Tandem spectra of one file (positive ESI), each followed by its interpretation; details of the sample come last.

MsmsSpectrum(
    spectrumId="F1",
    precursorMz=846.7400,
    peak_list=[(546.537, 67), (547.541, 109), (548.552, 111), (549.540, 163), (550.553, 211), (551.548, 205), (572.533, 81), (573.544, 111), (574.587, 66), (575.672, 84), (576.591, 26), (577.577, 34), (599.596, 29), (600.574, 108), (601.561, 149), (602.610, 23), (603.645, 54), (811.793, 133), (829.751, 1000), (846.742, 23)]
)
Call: Ion formula probably C53H98NO6+. The selected precursor is its M+2 isotope peak. Eluted at 26.9 min.

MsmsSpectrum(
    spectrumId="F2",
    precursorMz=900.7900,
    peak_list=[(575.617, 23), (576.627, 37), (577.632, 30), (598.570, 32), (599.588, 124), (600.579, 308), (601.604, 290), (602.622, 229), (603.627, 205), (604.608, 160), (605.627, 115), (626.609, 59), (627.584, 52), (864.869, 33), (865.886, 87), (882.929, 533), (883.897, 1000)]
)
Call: Ion formula probably C57H104NO6+. The selected precursor is its M+2 isotope peak. Eluted at 27.5 min.

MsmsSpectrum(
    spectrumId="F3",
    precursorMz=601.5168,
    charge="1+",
    peak_list=[(93.069, 98, "C7H9+"), (95.085, 406, "C7H11+"), (97.101, 121, "C7H13+"), (107.085, 97, "C8H11+"), (109.101, 271, "C8H13+"), (111.116, 60, "C8H15+"), (121.101, 203, "C9H13+"), (123.117, 168, "C9H15+"), (133.101, 62, "C10H13+"), (135.117, 200, "C10H15+"), (137.132, 81, "C10H17+"), (147.117, 51, "C11H15+"), (149.132, 128, "C11H17+"), (151.148, 55, "C11H19+"), (161.132, 62, "C12H17+"), (163.148, 81, "C12H19+"), (175.148, 53, "C13H19+"), (245.226, 62, "C18H29+"), (247.242, 70, "C18H31+"), (263.236, 182, "C18H31O+"), (265.252, 154, "C18H33O+"), (601.517, 1000, "C39H69O4+ (precursor)")]
)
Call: Ion formula probably C39H69O4+. Eluted at 27.3 min.

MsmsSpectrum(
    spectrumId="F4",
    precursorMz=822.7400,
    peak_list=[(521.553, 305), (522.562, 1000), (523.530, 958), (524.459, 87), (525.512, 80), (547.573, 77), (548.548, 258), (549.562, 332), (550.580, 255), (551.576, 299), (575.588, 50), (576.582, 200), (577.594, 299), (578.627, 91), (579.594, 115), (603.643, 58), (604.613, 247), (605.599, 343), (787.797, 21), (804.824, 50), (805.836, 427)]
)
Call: Ion formula probably C51H98NO6+. The selected precursor is its M+2 isotope peak. Eluted at 27.2 min.

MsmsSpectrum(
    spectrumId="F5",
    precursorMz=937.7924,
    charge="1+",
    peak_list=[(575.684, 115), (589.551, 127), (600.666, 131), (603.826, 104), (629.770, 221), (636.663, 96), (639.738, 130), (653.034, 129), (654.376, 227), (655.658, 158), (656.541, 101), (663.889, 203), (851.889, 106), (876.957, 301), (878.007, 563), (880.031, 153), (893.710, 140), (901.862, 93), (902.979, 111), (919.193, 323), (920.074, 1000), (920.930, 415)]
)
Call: Ion formula probably C59H105N2O6+. This ion alone may not settle the call. Eluted at 26.9 min.

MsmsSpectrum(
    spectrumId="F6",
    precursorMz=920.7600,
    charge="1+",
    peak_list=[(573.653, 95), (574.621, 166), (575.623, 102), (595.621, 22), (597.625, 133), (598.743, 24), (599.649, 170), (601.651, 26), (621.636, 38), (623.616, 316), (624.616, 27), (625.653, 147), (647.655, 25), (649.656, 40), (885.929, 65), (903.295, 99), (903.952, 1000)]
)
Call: Ion formula probably C59H100NO6+. The selected precursor is its M+2 isotope peak. Eluted at 26.6 min.

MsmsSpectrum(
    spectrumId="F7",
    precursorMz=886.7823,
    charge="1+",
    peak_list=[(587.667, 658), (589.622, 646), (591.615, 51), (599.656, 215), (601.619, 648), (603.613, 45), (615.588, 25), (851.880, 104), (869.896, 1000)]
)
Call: Ion formula probably C56H104NO6+. This scan alone may not settle the call. Eluted at 27.5 min.

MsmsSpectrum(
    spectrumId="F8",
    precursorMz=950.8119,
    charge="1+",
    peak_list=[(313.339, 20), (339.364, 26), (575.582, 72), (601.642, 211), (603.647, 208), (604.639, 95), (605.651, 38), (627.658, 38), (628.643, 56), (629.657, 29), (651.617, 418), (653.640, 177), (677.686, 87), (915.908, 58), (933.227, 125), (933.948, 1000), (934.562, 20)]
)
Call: Composition C61H108NO6+; not identified further. This scan alone may not settle the call. Some main peaks are unassigned, so the spectrum may be mixed. Eluted at 27.6 min.

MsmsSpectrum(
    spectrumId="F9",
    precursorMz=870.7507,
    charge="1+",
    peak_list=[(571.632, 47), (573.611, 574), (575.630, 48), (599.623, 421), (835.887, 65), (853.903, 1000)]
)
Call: Composition C55H100NO6+; not identified further. This scan alone may not settle the call. Some main peaks are unassigned, so the spectrum may be mixed. Eluted at 26.8 min.

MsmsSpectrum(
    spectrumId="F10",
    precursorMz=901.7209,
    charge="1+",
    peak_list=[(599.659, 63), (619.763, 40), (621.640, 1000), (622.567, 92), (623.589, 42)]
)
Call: Composition C57H98NaO6+; not identified further. This ion alone may not settle the call. Eluted at 26.9 min.

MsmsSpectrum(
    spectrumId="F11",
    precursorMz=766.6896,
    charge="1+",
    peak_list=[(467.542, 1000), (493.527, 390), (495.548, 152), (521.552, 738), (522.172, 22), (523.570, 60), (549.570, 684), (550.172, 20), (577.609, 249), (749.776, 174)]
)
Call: Composition C47H92NO6+; not identified further. This scan alone may not settle the call. Eluted at 26.6 min.

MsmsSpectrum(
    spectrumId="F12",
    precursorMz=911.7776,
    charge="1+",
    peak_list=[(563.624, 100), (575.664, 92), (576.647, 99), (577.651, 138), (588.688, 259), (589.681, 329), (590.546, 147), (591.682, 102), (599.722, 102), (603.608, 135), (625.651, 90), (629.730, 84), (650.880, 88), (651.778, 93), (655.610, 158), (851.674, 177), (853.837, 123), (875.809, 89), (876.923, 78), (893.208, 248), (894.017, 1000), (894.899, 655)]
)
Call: Composition C57H103N2O6+; not identified further. This ion alone may not settle the call. Eluted at 26.9 min.

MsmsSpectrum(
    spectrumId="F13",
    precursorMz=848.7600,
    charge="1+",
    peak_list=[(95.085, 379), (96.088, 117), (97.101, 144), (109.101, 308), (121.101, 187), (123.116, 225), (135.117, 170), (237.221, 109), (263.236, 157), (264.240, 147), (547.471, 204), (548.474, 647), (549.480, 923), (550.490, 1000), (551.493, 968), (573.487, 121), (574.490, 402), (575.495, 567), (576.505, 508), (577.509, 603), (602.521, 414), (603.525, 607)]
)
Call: Composition C53H100NO6+; not identified further. The selected precursor is its M+2 isotope peak. Eluted at 27.2 min.

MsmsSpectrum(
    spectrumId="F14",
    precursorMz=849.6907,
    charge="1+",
    peak_list=[(547.510, 70), (567.501, 81), (569.512, 1000, "C35H69O5+"), (570.438, 37), (571.501, 47), (595.522, 138), (599.571, 52, "C39H76NaO2+"), (621.547, 657), (623.585, 31), (831.666, 38)]
)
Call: Ion formula probably C53H94NaO6+. Eluted at 26.8 min.

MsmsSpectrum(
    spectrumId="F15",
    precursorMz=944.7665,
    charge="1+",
    peak_list=[(311.300, 32), (337.361, 47), (597.692, 78), (599.610, 1000, "C42H79O+"), (600.277, 24), (601.600, 44), (623.629, 185), (625.658, 35), (645.621, 23), (647.622, 262), (649.652, 25), (909.926, 42), (927.928, 520)]
)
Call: Ion formula probably C61H102NO6+. Eluted at 26.5 min.

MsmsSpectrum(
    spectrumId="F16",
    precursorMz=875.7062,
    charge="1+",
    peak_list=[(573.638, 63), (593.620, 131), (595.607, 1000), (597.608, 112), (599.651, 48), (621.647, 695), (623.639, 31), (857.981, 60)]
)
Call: Composition C55H96NaO6+; not identified further. This scan alone may not settle the call. Eluted at 26.9 min.

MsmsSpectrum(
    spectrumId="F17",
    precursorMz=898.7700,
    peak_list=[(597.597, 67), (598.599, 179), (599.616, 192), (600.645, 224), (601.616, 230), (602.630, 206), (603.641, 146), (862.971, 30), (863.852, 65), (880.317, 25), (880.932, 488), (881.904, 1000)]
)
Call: Ion formula probably C57H102NO6+. The selected precursor is its M+2 isotope peak. Eluted at 27.0 min.

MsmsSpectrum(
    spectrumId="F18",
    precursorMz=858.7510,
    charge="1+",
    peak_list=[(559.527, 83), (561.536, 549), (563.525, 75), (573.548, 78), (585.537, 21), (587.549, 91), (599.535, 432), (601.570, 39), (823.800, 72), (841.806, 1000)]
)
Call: Ion formula probably C54H100NO6+. This scan alone may not settle the call. Some main peaks are unassigned, so the spectrum may be mixed. Eluted at 27.1 min.

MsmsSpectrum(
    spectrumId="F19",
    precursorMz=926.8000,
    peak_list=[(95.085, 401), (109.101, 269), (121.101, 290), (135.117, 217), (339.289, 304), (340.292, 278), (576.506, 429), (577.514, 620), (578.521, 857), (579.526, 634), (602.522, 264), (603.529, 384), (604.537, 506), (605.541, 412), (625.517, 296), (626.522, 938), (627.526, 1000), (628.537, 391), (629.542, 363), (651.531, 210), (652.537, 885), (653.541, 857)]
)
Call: Fragments with one fitting formula: 135.117 C10H15+, 121.101 C9H13+, 109.101 C8H13+, 95.085 C7H11+. No confident formula. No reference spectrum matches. Eluted at 27.6 min.

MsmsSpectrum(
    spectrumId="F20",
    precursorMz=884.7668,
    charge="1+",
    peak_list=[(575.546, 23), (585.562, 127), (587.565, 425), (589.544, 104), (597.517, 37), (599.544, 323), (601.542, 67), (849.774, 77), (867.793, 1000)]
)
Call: Ion formula probably C56H102NO6+. Some main peaks are unassigned, so the spectrum may be mixed. Eluted at 27.1 min.

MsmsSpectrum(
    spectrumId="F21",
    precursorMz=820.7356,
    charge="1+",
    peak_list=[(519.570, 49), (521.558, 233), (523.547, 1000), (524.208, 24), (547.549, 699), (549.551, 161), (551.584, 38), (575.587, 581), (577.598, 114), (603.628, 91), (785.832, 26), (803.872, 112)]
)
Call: Ion formula probably C51H98NO6+. This scan alone may not settle the call. Eluted at 27.3 min.

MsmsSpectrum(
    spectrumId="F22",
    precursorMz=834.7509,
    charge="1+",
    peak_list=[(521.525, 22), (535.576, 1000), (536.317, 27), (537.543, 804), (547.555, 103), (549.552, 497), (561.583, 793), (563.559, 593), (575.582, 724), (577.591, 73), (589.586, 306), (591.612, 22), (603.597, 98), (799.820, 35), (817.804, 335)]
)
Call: Ion formula probably C52H100NO6+. Eluted at 27.5 min.

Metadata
Instrument: LTQ Velos ETD
Run type: pooled QC
Method: LC-MS/MS lipidomics, positive mode
Study: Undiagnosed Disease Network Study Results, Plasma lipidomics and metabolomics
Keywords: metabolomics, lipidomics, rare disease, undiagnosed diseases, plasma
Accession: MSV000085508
